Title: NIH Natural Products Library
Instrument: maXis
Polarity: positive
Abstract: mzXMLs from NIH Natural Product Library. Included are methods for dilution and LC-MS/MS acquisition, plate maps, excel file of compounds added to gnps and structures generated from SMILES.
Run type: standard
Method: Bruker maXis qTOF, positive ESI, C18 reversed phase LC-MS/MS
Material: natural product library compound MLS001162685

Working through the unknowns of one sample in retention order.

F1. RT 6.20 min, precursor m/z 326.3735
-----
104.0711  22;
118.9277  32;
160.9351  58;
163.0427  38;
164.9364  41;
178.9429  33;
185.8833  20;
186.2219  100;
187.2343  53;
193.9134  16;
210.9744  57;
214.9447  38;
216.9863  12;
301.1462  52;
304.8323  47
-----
Best ion formula, uncertain: C22H48N+. This scan alone may not settle the call. Much of the strong signal is not assigned to this ion.

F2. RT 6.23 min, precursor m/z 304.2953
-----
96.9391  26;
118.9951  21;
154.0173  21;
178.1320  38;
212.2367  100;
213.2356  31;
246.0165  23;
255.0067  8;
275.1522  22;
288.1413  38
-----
Best ion formula, uncertain: C21H38N+. This scan alone may not settle the call. Much of the strong signal is not assigned to this ion.

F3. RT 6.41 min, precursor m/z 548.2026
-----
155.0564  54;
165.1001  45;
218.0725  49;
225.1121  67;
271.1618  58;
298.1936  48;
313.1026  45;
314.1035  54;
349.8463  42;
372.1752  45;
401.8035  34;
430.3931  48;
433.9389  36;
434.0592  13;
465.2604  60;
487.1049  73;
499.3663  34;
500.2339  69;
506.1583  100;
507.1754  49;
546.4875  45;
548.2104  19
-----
Losses from the precursor: C3H6 to 506.1583, C6H8O6 to 372.1752. Formula: undetermined. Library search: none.

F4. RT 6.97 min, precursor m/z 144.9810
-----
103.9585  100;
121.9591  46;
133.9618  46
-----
Best ion formula, uncertain: C2H7ClO3P+. Much of the strong signal is not assigned to this ion.

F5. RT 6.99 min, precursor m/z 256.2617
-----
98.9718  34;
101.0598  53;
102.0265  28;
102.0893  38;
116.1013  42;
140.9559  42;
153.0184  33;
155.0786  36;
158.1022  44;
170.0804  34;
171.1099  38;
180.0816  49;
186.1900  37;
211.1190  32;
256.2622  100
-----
The ion is C16H34NO+. This scan alone may not settle the call. Much of the strong signal is not assigned to this ion.

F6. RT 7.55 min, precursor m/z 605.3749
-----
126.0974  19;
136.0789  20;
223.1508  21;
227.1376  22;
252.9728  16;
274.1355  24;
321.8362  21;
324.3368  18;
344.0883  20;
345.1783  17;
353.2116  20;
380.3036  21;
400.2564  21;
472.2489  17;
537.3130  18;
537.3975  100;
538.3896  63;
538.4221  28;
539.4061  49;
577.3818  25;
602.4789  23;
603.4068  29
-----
Losses from the precursor: CO to 577.3818, C5H8 to 537.3130. Formula: undetermined. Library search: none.

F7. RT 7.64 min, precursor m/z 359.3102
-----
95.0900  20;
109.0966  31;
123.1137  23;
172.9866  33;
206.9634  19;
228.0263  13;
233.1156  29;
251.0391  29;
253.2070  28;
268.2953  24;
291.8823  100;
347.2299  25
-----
Best ion formula, uncertain: C21H43O4+. This scan alone may not settle the call. Much of the strong signal is not assigned to this ion.

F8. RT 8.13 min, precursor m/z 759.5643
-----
102.0968  4;
158.9615  6;
184.8913  6;
216.9248  3;
230.0928  4;
254.9838  4;
279.1553  10 <C14H24NaO4+>;
325.0183  4;
329.2481  4;
337.8701  5;
383.9102  4;
391.2827  100;
391.7639  4;
392.2862  37;
393.2883  13;
543.8891  4;
575.0983  4;
744.4586  4;
756.5234  4;
757.5197  6;
758.0382  4;
759.5649  6
-----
Best ion formula, uncertain: C44H80NaO8+. This scan alone may not settle the call.

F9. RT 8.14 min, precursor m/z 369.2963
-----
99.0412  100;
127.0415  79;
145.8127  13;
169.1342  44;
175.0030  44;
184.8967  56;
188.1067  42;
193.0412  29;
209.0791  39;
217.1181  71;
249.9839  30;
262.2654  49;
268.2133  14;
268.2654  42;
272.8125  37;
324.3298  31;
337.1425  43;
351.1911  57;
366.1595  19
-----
Best ion formula, uncertain: C22H41O4+. This scan alone may not settle the call. Much of the strong signal is not assigned to this ion.

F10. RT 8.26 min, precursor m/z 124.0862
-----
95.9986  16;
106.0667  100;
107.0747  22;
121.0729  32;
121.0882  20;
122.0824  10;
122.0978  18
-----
Best ion formula, uncertain: C6H10N3+. This scan alone may not settle the call. Much of the strong signal is not assigned to this ion.

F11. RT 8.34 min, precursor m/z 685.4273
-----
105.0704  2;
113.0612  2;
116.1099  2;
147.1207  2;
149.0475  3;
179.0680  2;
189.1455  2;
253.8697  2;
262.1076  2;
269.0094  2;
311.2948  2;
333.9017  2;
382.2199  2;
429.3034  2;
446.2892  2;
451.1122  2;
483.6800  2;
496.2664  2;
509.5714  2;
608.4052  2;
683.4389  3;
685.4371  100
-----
Best ion formula, uncertain: C42H63NaO4P+. This ion alone may not settle the call.

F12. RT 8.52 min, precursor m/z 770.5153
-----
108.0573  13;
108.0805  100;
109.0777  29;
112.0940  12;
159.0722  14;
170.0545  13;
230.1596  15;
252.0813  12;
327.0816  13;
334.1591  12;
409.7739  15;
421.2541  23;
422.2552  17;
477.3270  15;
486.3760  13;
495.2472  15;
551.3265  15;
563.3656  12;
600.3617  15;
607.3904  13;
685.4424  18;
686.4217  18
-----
Small ions: 170.0545 C6H8N3O3+, 109.0777 C6H9N2+. Formula: undetermined. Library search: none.

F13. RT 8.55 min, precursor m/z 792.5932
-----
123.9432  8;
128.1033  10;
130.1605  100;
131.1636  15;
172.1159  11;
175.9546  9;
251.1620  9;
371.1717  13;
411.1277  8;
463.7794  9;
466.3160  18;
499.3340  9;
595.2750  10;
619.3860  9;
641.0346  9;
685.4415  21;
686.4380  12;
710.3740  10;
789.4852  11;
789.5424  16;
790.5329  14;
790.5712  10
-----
Small ions: 130.1605 C8H20N+. Formula: undetermined. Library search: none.

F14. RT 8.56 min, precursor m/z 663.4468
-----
151.0760  12;
207.0643  30;
225.0779  60;
226.9492  15;
251.0435  20;
311.2941  16;
327.0778  43;
383.1404  75 <C22H24O4P+>;
384.1422  14;
439.2046  74 <C26H32O4P+>;
440.2051  26;
489.3126  24 <C29H46O4P+>;
495.2699  100 <C30H40O4P+>;
496.2686  30;
497.2734  18;
549.3386  24;
551.3315  71 <C34H48O4P+>;
552.3382  32;
601.4492  22;
607.3925  29 <C38H56O4P+ (C4H8 lost)>;
661.4676  69;
663.4545  37 <C42H64O4P+ precursor>
-----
Tentatively Tris(2,4-di-tert-butylphenyl)phosphate, CC(C)(C)c1ccc(OP(=O)(Oc2ccc(C(C)(C)C)cc2C(C)(C)C)Oc2ccc(C(C)(C)C)cc2C(C)(C)C)c(C(C)(C)C)c1 or a related isomer (C42H63O4P, [M+H]+). Class: Organic phosphoric acids and derivatives.
Possible structures for C42H63O4P [M+H]+ (probability): Tris(2,4-di-tert-butylphenyl)phosphate, CC(C)(C)c1ccc(OP(=O)(Oc2ccc(C(C)(C)C)cc2C(C)(C)C)Oc2ccc(C(C)(C)C)cc2C(C)(C)C)c(C(C)(C)C)c1, p=45%; other, p=55%

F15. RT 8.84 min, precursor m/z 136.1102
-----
106.0657  100 <C7H8N+ (C2H6 lost)>;
108.0744  39;
120.0819  78 <C8H10N+ (CH4 lost)>;
121.0859  43;
122.0819  8;
122.1310  14;
134.0783  50
-----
The ion is C9H14N+. This scan alone may not settle the call.
